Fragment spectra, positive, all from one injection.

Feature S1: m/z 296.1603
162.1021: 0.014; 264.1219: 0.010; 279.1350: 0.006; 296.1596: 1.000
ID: C14H22N3O4+; most likely C14H21N3O4 as [M+H]+. No structure assigned. Observed at 194 s.

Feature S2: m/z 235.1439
86.0959: 0.030; 124.0752: 0.013; 147.0803: 0.012; 175.0740: 0.018; 175.0857: 0.014; 189.0668: 0.013; 189.0899: 0.031; 190.0856: 0.012; 190.1212: 0.013; 193.0978: 0.012; 203.0828: 0.018; 203.1174: 1.000 "C12H15N2O+ (loss of CH4O)"; 203.1410: 0.013; 207.1159: 0.020; 217.0834: 0.012; 217.0961: 0.025; 217.1345: 0.032; 235.1441: 0.990 "C13H19N2O2+ (precursor)"
ID: Tentative composition C13H19N2O2+. Observed at 200 s.

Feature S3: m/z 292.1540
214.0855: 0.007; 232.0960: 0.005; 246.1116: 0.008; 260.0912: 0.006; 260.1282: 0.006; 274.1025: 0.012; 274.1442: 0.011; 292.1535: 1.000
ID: Tentative composition C16H22NO4+. The call may need more than this one scan. Observed at 200 s.

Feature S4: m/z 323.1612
249.1230: 0.017 "C13H17N2O3+ (loss of C3H6O2)"; 259.1057: 0.018; 263.1064: 0.027; 263.1389: 0.026 "C14H19N2O3+ (loss of C2H4O2)"; 273.1230: 0.056 "C15H17N2O3+ (loss of CH6O2)"; 277.1196: 0.027; 278.1020: 0.013 "C14H16NO5+ (loss of C2H7N)"; 279.1358: 0.013; 279.1706: 0.024; 281.1132: 0.017 "C13H17N2O5+ (loss of C3H6)"; 291.0975: 0.037; 291.1338: 0.132 "C15H19N2O4+ (loss of CH4O)"; 292.0809: 0.013; 305.1135: 0.075; 305.1492: 0.173 "C16H21N2O4+ (loss of H2O)"; 306.0973: 0.036; 306.1333: 0.025 "C16H20NO5+ (loss of NH3)"; 323.1608: 1.000 "C16H23N2O5+ (precursor)"
ID: Tentative composition C16H23N2O5+. Observed at 202 s.

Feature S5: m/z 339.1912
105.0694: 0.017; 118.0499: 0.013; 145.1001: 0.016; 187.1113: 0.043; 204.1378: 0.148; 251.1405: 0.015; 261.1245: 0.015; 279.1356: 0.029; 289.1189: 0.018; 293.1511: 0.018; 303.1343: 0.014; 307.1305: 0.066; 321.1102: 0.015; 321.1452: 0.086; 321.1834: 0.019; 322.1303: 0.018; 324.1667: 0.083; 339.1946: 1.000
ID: Small ions: 145.1001 C11H13+, 118.0499 C4H8NO3+, 105.0694 C8H9+. Observed at 203 s.

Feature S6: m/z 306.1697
96.0801: 0.022 "C6H10N+"; 99.0798: 0.023 "C6H11O+"; 100.0831: 0.013; 101.0590: 0.010 "C5H9O2+"; 143.1062: 0.014 "C8H15O2+ (loss of C9H9NO2)"; 144.1096: 0.010; 228.1373: 0.009 "C15H18NO+ (loss of C2H6O3)"; 244.1617: 0.035; 246.1113: 0.010 "C14H16NO3+ (loss of C3H8O)"; 256.1320: 0.030 "C16H18NO2+ (loss of CH6O2)"; 260.0907: 0.010; 260.1640: 0.015 "C16H22NO2+ (loss of CH2O2)"; 262.1792: 0.009 "C16H24NO2+ (loss of CO2)"; 274.1053: 0.017; 274.1430: 0.088 "C16H20NO3+ (loss of CH4O)"; 288.1231: 0.028; 288.1584: 0.099 "C17H22NO3+ (loss of H2O)"; 306.1692: 1.000 "C17H24NO4+ (precursor)"
ID: C17H24NO4+; most likely C17H23NO4 as [M+H]+. No structure assigned. Observed at 206 s.
Structure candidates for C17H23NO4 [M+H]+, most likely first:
COC1CC=C2CCN3CCCC4(O)COC(=O)C=C4C23C1 0.21
COC1CC=C2CCN3CCCC4(CO)OC(=O)C=C4C23C1 0.06
CCC1=CC2CC3(OC(=O)C=C13)C1CCC(C(OC)OC)N21 0.04
COC(=O)CCC1CC2=CC(=O)OC23CC1N1CCCCC13 (in silico) 0.03
not listed 0.66

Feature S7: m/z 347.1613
241.0963: 0.011; 273.1233: 0.008; 315.1327: 0.709 "C17H19N2O4+ (loss of CH4O)"; 329.1117: 0.012; 329.1481: 0.013; 347.1599: 1.000 "C18H23N2O5+ (precursor)"
ID: [M+H]+ of C18H22N2O5; a weak lead is COc1cc(-c2nc3c(n2O)C(=O)CC(C)(C)C3)cc(OC)c1OC or something close to it. Observed at 207 s.

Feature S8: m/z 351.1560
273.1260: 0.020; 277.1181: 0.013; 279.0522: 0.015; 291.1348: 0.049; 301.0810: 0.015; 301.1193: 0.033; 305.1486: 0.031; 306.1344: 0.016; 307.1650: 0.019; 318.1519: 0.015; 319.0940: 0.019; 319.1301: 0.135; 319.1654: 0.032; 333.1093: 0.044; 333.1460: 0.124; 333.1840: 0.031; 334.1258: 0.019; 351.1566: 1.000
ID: Likely metal adduct ion. Observed at 209 s.

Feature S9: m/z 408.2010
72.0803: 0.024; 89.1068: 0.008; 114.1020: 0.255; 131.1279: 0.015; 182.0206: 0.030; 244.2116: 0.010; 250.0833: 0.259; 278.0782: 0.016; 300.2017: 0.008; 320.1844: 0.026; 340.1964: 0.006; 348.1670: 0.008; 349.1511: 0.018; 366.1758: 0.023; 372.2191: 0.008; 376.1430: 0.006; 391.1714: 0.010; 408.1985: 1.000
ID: Small ions: 114.1020 C5H12N3+, 72.0803 C4H10N+. Observed at 228 s.

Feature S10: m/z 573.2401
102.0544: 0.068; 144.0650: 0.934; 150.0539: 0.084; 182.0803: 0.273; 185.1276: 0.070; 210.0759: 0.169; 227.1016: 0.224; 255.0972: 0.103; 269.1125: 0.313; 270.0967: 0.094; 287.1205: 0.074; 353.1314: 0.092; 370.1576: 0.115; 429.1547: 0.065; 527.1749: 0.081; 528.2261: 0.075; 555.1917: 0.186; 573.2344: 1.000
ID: Small ions: 144.0650 C6H10NO3+, 102.0544 C4H8NO2+. Observed at 228 s.

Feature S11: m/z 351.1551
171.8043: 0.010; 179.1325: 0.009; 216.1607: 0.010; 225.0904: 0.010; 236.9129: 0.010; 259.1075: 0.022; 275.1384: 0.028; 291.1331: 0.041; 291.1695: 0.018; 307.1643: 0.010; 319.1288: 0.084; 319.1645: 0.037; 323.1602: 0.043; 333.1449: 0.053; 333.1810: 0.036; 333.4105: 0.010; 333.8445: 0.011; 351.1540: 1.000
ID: Losses from the precursor: H2O to 333.1449, CO to 323.1602, CH4O to 319.1288, C2H4O2 to 291.1331. Observed at 231 s.

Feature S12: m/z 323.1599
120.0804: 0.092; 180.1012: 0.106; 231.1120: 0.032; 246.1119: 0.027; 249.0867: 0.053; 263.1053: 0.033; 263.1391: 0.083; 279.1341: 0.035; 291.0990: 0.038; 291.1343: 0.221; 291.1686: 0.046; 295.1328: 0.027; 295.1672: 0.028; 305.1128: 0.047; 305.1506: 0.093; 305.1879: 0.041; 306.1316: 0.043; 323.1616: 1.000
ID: Losses from the precursor: NH3 to 306.1316, CH4O to 291.1343, C2H4O2 to 263.1391, C8H13NO5 to 120.0804. Small ions: 120.0804 C8H10N+. Commonly read as 120.0804 (phenylalanine immonium), though other structures fit. Observed at 252 s.

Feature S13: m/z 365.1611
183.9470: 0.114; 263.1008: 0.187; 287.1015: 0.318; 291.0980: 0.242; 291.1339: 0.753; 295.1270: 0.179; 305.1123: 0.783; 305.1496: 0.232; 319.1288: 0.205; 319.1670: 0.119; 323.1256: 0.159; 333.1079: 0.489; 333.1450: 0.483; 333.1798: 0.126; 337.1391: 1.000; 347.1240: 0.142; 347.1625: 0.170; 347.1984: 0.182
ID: Likely metal adduct ion. A better scan would help confirm this. Observed at 264 s.

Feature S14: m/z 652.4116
87.0437: 0.132 "C4H7O2+"; 89.0592: 1.000 "C4H9O2+"; 90.9350: 0.011; 91.8915: 0.012; 107.0696: 0.109 "C4H11O3+"; 117.0905: 0.035; 130.0854: 0.060; 131.0697: 0.061 "C6H11O3+"; 133.0854: 0.918 "C6H13O3+"; 149.1164: 0.021; 151.0954: 0.012; 175.0959: 0.028; 177.1116: 0.202 "C8H17O4+"; 221.1374: 0.017; 295.9860: 0.016; 501.4111: 0.013; 527.3636: 0.011; 613.6164: 0.013
ID: Tentative composition C28H62NO15+. Observed at 265 s.

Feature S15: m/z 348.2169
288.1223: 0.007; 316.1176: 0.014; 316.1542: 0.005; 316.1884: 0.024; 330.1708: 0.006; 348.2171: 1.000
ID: Tentative composition C20H30NO4+. Observed at 269 s.

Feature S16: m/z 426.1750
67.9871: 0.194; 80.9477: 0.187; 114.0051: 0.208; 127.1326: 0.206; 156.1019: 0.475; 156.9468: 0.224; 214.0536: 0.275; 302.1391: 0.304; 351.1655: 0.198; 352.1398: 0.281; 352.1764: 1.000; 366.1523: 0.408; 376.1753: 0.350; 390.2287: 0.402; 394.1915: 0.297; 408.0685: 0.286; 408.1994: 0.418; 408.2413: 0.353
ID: Losses from the precursor: C2H4O2 to 366.1523. Small ions: 156.1019 C8H14NO2+. Observed at 271 s.

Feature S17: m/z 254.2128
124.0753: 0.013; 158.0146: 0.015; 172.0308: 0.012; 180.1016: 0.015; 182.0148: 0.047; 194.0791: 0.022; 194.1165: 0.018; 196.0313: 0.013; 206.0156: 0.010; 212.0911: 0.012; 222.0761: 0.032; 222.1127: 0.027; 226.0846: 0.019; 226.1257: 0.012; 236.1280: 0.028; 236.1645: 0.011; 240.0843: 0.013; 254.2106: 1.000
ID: Small ions: 124.0753 C7H10NO+. Observed at 275 s.

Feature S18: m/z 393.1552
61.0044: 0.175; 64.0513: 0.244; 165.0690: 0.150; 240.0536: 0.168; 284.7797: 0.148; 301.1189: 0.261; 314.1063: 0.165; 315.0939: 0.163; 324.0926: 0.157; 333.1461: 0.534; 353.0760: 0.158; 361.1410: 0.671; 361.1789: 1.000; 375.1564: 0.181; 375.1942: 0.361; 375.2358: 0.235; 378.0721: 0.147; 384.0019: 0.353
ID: Tentative composition C20H25O8+. A better scan would help confirm this. Observed at 278 s.

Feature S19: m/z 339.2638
81.0692: 0.067 "C6H9+"; 99.0797: 0.071 "C6H11O+"; 109.0645: 0.133 "C7H9O+"; 114.0904: 0.096 "C6H12NO+"; 131.1174: 0.242 "C6H15N2O+"; 141.0906: 1.000 "C8H13O2+ (loss of C11H22N2O)"; 143.1173: 0.054 "C7H15N2O+ (loss of C12H20O2)"; 199.1812: 0.099; 269.1849: 0.042 "C14H25N2O3+ (loss of C5H10)"; 271.2011: 0.297 "C14H27N2O3+ (loss of C5H8)"; 275.1013: 0.069; 279.1018: 0.062; 279.1348: 0.079; 307.1282: 0.283; 307.1614: 0.065; 311.1353: 0.052; 321.1444: 0.080; 339.2665: 0.459 "C19H35N2O3+ (precursor)"
ID: C19H35N2O3+; most likely C19H34N2O3 as [M+H]+. No structure assigned. Observed at 278 s.

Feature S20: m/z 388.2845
326.2847: 0.008; 370.2719: 0.011 "C24H36NO2+ (loss of H2O)"; 388.2841: 1.000 "C24H38NO3+ (precursor)"
ID: Tentative composition C24H38NO3+. A better scan would help confirm this. Observed at 283 s.

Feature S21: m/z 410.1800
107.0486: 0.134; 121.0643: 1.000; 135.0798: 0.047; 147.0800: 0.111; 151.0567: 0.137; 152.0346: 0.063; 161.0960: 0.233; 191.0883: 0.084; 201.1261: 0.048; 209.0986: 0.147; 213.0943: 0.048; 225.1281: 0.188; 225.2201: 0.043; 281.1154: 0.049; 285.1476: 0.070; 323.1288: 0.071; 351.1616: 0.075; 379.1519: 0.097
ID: Small ions: 121.0643 C8H9O+, 107.0486 C7H7O+. Observed at 288 s.

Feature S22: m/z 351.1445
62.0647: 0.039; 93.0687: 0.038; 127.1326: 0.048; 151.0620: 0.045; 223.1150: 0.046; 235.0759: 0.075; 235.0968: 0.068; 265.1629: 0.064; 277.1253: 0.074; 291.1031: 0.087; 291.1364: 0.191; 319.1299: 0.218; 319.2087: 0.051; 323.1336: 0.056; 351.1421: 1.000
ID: Tentative composition C18H23O7+. A better scan would help confirm this. Observed at 293 s.

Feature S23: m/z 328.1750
58.9536: 0.012; 136.0309: 0.010; 145.0647: 0.010; 222.1116: 0.212 "C12H16NO3+ (loss of C4H10O3)"; 236.0897: 0.011; 236.1279: 0.016; 246.1112: 0.011; 246.1431: 0.018; 254.1361: 0.015; 264.1227: 0.104 "C14H18NO4+ (loss of C2H8O2)"; 268.1108: 0.021; 268.1534: 0.071 "C14H22NO4+ (loss of C2H4O2)"; 278.1364: 0.024; 284.1997: 0.189; 286.1118: 0.016; 296.1483: 1.000 "C15H22NO5+ (loss of CH4O)"; 300.1259: 0.012; 310.2005: 0.010
ID: C16H26NO6+; most likely C16H25NO6 as [M+H]+. No structure assigned. Observed at 301 s.

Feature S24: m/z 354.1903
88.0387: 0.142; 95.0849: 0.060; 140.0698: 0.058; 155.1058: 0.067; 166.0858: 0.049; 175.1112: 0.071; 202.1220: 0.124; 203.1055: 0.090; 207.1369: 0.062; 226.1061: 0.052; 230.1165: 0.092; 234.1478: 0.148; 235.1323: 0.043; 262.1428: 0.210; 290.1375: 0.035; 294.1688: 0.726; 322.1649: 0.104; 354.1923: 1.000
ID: Tentative formulas, best first: C18H28NO6+, score 0.85. Under C18H28NO6+: fragment formulas: 322.1649 C17H24NO5+, 294.1688 C16H24NO4+, 290.1375 C16H20NO4+, 262.1428 C15H20NO3+, 235.1323 C14H19O3+, 234.1478 C14H20NO2+, 226.1061 C11H16NO4+, 207.1369 C13H19O2+, 203.1055 C13H15O2+, 202.1220 C13H16NO+, 175.1112 C12H15O+, 166.0858 C9H12NO2+, 155.1058 C9H15O2+, 95.0849 C7H11+. Losses from the precursor: C2H4O2 to 294.1688. Observed at 304 s.

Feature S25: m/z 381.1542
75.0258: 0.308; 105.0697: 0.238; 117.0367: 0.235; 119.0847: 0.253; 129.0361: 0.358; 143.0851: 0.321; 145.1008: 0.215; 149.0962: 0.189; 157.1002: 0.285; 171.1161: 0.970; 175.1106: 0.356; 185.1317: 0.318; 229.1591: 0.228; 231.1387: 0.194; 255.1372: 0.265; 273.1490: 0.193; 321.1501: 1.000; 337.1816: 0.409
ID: Small ions: 171.1161 C13H15+, 157.1002 C12H13+, 149.0962 C10H13O+, 145.1008 C11H13+, 143.0851 C11H11+, 119.0847 C9H11+, 105.0697 C8H9+. Observed at 306 s.

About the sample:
Source given for the study: environmental samples
Instrument: LTQ Orbitrap Elite
Setting: coastal pier, diel sampling
Material: seawater dissolved organic matter
Extract: PPL solid-phase extraction
Method: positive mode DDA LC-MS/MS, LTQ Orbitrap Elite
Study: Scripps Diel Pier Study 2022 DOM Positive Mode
